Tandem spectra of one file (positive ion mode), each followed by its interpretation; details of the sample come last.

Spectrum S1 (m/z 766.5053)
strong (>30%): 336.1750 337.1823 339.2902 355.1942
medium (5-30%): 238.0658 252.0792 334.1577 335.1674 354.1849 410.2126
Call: No confident formula. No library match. RT = 7.8 min

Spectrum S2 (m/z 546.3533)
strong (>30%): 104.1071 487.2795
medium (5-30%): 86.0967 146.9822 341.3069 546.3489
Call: Ion C26H54NNaO7P+, likely [M+Na]+ of C26H54NO7P; structure open. Likely class: Glycerophospholipids. RT = 7.9 min.
Peak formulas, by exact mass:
86.0967 C5H12N+
104.1071 C5H14NO+
146.9822 C2H5NaO4P+
487.2795 C23H45NaO7P+ loss of C3H9N
546.3489 C26H54NNaO7P+ (precursor)

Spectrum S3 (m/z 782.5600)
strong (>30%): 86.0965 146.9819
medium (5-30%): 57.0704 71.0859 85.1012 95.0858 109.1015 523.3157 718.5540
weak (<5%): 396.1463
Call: Fragments with one fitting formula: 109.1015 C8H13+, 95.0858 C7H11+, 86.0965 C5H12N+, 85.1012 C6H13+, 71.0859 C5H11+, 57.0704 C4H9+. Possible markers: 86.0965 (leucine or isoleucine immonium). No confident formula. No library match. RT = 7.9 min

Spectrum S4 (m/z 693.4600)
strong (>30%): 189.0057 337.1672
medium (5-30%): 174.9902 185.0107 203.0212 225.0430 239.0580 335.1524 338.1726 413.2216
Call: Candidate ion formulas, none certain: C38H66N2O7P+ 0.16. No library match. RT = 7.9 min

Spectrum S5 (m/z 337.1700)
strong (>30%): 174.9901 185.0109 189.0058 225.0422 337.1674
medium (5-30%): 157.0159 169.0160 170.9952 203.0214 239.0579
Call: Reads as nickel adduct ion (NiC15H35O2S+). RT = 7.9 min

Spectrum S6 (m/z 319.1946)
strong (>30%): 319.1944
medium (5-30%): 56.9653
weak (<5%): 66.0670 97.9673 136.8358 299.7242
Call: Reads as calcium adduct ion (CaC18H31O2+). A better scan would help confirm this. RT = 7.9 min

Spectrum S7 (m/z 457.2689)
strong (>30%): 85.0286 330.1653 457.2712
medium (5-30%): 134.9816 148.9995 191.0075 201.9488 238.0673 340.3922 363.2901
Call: The ion is C22H43NaO6P+. A better scan would help confirm this. RT = 7.9 min

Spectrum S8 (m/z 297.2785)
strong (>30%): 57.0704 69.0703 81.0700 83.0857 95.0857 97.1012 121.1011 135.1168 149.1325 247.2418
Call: A weak lead: FA 18:1 methyl ester, C19H36O2, [M+H]+. RT = 7.9 min.
Peak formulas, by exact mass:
57.0704 C4H9+
69.0703 C5H9+
81.0700 C6H9+
83.0857 C6H11+
95.0857 C7H11+
97.1012 C7H13+
121.1011 C9H13+
135.1168 C10H15+
149.1325 C11H17+
247.2418 C18H31+ loss of CH6O2

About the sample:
Species: Mus musculus
Acquired on: Q Exactive
Run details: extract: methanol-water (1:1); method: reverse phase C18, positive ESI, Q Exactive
Title: ABX 3D Mouse Plates 1-16
